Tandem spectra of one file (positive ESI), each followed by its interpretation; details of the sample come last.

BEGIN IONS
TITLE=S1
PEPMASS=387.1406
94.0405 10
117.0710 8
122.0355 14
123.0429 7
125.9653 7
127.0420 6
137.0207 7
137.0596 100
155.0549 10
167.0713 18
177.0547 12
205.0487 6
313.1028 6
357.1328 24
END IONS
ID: Likely formula C21H22O7 ([M+H]+, ion C21H23O7+). A better scan would help confirm this. Confidence 0.72. It comes off at 6.5 min.
Annotated peaks: 122.0355: C7H6O2+• | 123.0429: C7H7O2+ | 137.0596: C8H9O2+ | 155.0549: C4H11O6+ | 177.0547: C10H9O3+ | 205.0487: C11H9O4+ loss of C10H14O3 | 357.1328: C20H21O6+ loss of CH2O

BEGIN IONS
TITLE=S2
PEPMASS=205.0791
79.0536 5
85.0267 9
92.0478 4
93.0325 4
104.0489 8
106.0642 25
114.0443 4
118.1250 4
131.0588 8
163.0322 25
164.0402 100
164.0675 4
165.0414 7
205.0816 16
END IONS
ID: Likely formula C11H12N2S ([M+H]+, ion C11H13N2S+). A better scan would help confirm this. Confidence 0.86. It comes off at 6.5 min.
Annotated peaks: 79.0536: C6H7+ loss of C5H6N2S | 104.0489: C7H6N+ loss of C4H7NS | 106.0642: C7H8N+ loss of C4H5NS | 163.0322: C8H7N2S+ loss of C3H6 | 164.0402: C8H8N2S+•
Candidates for C11H12N2S [M+H]+, with the chance of each: 6-methyl-2-prop-2-enylsulfanyl-1H-benzimidazole, C=CCSc1nc2ccc(C)cc2[nH]1 (17%) | other (83%)

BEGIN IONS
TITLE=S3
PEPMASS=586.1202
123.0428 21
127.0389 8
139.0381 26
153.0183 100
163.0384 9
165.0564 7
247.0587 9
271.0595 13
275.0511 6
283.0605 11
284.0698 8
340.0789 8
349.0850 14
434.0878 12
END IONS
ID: Tentative composition C24H28NO14S+. A better scan would help confirm this. Confidence 0.72. It comes off at 6.5 min.
Annotated peaks: 123.0428: C7H7O2+ | 127.0389: C6H7O3+ | 139.0381: C7H7O3+ | 153.0183: C7H5O4+ | 163.0384: C9H7O3+ | 247.0587: C13H11O5+ | 271.0595: C15H11O5+ | 275.0511: C18H11OS+ | 283.0605: C16H11O5+ | 284.0698: C19H10NO2+ | 340.0789: C22H14NOS+

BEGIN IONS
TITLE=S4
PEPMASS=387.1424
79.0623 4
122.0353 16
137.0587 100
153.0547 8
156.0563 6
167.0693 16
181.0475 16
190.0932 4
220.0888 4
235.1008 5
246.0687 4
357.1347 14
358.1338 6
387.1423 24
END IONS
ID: Ion formula C21H23O7+; adduct and structure open. A better scan would help confirm this. Confidence 0.92. It comes off at 6.5 min.
Annotated peaks: 122.0353: C7H6O2+• | 137.0587: C8H9O2+ | 153.0547: C8H9O3+ | 167.0693: C9H11O3+ | 387.1423: C21H23O7+ precursor

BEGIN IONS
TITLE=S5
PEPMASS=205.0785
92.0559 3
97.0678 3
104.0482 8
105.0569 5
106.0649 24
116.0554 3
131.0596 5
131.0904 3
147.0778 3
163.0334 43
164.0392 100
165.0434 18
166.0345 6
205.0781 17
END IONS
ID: Likely formula C11H12N2S ([M+H]+, ion C11H13N2S+). A better scan would help confirm this. Confidence 0.72. It comes off at 6.5 min.
Annotated peaks: 106.0649: C7H8N+ loss of C4H5NS | 131.0596: C8H7N2+ loss of C3H6S | 164.0392: C8H8N2S+• | 205.0781: C11H13N2S+ precursor
Candidates for C11H12N2S [M+H]+, with the chance of each: 1-methyl-2-prop-2-enylsulfanylbenzimidazole, C=CCSc1nc2ccccc2n1C (19%) | other (81%)

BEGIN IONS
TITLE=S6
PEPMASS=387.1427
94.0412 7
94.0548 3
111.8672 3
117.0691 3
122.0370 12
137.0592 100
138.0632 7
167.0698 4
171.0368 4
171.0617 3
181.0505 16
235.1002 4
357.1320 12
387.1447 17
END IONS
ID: Likely formula C21H22O7 ([M+H]+, ion C21H23O7+). Confidence 0.72. It comes off at 6.5 min.
Annotated peaks: 137.0592: C8H9O2+ | 357.1320: C20H21O6+ loss of CH2O | 387.1447: C21H23O7+ precursor

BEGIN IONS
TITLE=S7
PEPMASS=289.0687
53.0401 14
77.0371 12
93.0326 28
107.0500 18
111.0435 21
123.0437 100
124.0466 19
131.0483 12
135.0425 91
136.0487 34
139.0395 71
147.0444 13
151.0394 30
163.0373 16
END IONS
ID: Likely formula C15H12O6 ([M+H]+, ion C15H13O6+). A better scan would help confirm this. Confidence 0.84. It comes off at 6.5 min.
Annotated peaks: 93.0326: C6H5O+ loss of C9H8O5 | 111.0435: C6H7O2+ loss of C9H6O4 | 123.0437: C7H7O2+ loss of C8H6O4 | 131.0483: C9H7O+ loss of C6H6O5 | 139.0395: C7H7O3+ loss of C8H6O3 | 147.0444: C9H7O2+ loss of C6H6O4 | 151.0394: C8H7O3+ loss of C7H6O3
Candidates, with the chance of each: Epigallocatechin, Oc1cc(O)c2c(c1)OC(c1cc(O)c(O)c(O)c1)C(O)C2 as [M+H-H2O]+ (9%) | O=C1c2ccc(O)cc2OCC1c1cc(O)c(O)c(O)c1 as [M+H]+ (5%) | O=C1c2cc(O)cc(O)c2OCC1c1ccc(O)c(O)c1 as [M+H]+ (5%) | other (81%)

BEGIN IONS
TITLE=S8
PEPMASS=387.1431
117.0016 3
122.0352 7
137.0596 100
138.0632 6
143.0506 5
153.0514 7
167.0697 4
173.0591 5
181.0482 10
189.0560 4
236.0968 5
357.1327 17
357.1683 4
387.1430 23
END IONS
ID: Tentative composition C21H23O7+. Confidence 0.67. It comes off at 6.6 min.
Annotated peaks: 137.0596: C8H9O2+ | 173.0591: C11H9O2+ | 181.0482: C9H9O4+ | 357.1327: C20H21O6+ loss of CH2O | 387.1430: C21H23O7+ precursor

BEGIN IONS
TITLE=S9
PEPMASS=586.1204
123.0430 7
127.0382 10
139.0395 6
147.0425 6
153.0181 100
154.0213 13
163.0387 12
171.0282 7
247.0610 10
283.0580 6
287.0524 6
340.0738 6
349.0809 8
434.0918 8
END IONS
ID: Tentative composition C24H28NO14S+. A better scan would help confirm this. Confidence 0.72. It comes off at 6.6 min.
Annotated peaks: 123.0430: C7H7O2+ | 127.0382: C6H7O3+ | 139.0395: C7H7O3+ | 153.0181: C7H5O4+ | 163.0387: C9H7O3+ | 171.0282: C7H7O5+ | 287.0524: C19H11OS+ | 349.0809: C10H21O11S+

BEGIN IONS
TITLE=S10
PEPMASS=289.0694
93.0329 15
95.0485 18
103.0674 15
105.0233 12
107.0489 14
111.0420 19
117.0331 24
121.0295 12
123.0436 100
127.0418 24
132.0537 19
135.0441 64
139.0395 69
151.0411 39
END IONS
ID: Likely formula C15H12O6 ([M+H]+, ion C15H13O6+). A better scan would help confirm this. Confidence 0.84. It comes off at 6.6 min.
Annotated peaks: 93.0329: C6H5O+ loss of C9H8O5 | 95.0485: C6H7O+ loss of C9H6O5 | 107.0489: C7H7O+ loss of C8H6O5 | 117.0331: C8H5O+ loss of C7H8O5 | 123.0436: C7H7O2+ loss of C8H6O4 | 135.0441: C8H7O2+ loss of C7H6O4 | 139.0395: C7H7O3+ loss of C8H6O3
Candidates, with the chance of each: Epigallocatechin, Oc1cc(O)c2c(c1)OC(c1cc(O)c(O)c(O)c1)C(O)C2 as [M+H-H2O]+ (9%) | O=C1c2ccc(O)cc2OCC1c1cc(O)c(O)c(O)c1 as [M+H]+ (5%) | O=C1c2cc(O)cc(O)c2OCC1c1ccc(O)c(O)c1 as [M+H]+ (5%) | other (81%)

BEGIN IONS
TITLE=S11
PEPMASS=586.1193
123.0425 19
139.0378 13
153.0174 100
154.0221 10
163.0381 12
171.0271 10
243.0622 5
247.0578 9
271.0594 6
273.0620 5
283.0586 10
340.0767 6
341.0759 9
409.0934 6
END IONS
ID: Tentative composition C24H28NO14S+. A better scan would help confirm this. Confidence 0.71. It comes off at 6.6 min.
Annotated peaks: 139.0378: C7H7O3+ | 153.0174: C7H5O4+ | 163.0381: C9H7O3+ | 247.0578: C17H11S+ | 271.0594: C15H11O5+ | 273.0620: C8H17O8S+ | 283.0586: C16H11O5+ | 340.0767: C22H14NOS+ | 409.0934: C19H21O8S+ loss of C5H7NO6

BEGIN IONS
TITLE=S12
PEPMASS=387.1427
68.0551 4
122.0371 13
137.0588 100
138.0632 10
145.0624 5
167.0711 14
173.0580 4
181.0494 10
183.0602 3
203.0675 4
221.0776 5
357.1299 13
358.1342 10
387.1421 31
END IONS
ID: Likely formula C21H22O7 ([M+H]+, ion C21H23O7+). A better scan would help confirm this. Confidence 0.74. It comes off at 6.6 min.
Annotated peaks: 137.0588: C8H9O2+ | 181.0494: C9H9O4+ | 387.1421: C21H23O7+ precursor

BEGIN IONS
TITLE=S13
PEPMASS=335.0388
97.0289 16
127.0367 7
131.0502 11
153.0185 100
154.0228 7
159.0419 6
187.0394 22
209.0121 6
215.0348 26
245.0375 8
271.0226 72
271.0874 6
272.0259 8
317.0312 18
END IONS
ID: Tentative composition C15H11O9+. A better scan would help confirm this. Confidence 0.88. It comes off at 6.6 min.
Annotated peaks: 97.0289: C5H5O2+ | 153.0185: C7H5O4+ loss of C8H6O5 | 187.0394: C11H7O3+ loss of C4H4O6

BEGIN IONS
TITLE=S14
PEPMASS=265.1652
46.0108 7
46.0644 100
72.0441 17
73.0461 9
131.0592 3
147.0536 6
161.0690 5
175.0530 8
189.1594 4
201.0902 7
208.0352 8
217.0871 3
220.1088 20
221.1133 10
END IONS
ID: Likely 3,3'-(4-Methylbenzene-1,3-diyl)bis(1,1-dimethylurea), Cc1ccc(NC(=O)N(C)C)cc1NC(=O)N(C)C (C13H20N4O2, [M+H]+). A better scan would help confirm this. Confidence 0.72. It comes off at 6.6 min.
Annotated peaks: 46.0644: C2H8N+ | 72.0441: C3H6NO+ loss of C10H15N3O
Candidates for C13H20N4O2 [M+H]+, with the chance of each: 3,3'-(4-Methylbenzene-1,3-diyl)bis(1,1-dimethylurea), Cc1ccc(NC(=O)N(C)C)cc1NC(=O)N(C)C (72%) | other (28%)

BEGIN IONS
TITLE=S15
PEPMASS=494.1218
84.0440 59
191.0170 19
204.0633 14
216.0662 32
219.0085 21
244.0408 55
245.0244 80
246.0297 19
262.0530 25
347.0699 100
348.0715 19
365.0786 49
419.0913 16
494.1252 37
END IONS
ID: Likely formula C21H23N3O9S ([M+H]+, ion C21H24N3O9S+). Class: Carboxylic acids and derivatives. Confidence 0.77. It comes off at 6.6 min.
Annotated peaks: 84.0440: C4H6NO+ | 191.0170: C4H5N3O6+• | 219.0085: C9H5N3O2S+• | 244.0408: C4H10N3O9+ | 262.0530: C13H12NO3S+ | 347.0699: C16H15N2O5S+ loss of C5H9NO4 | 365.0786: C16H17N2O6S+ loss of C5H7NO3 | 419.0913: C19H19N2O7S+ loss of C2H5NO2 | 494.1252: C21H24N3O9S+ precursor
Candidates for C21H23N3O9S [M+H]+, with the chance of each: CC1=C(SCC(NC(=O)CCC(N)C(=O)O)C(=O)NCC(=O)O)C(=O)c2c(O)cccc2C1=O (50%) | other (50%)

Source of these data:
Organism or sample type: Nepenthes x ventrata
Acquired on: Bruker Daltonics maXis series
Method: concentrated injection, positive mode
Material: leaf blade
Treatment: untreated (no prey)
Time: 72 h
Extract: polar (methanol buffer)
Study: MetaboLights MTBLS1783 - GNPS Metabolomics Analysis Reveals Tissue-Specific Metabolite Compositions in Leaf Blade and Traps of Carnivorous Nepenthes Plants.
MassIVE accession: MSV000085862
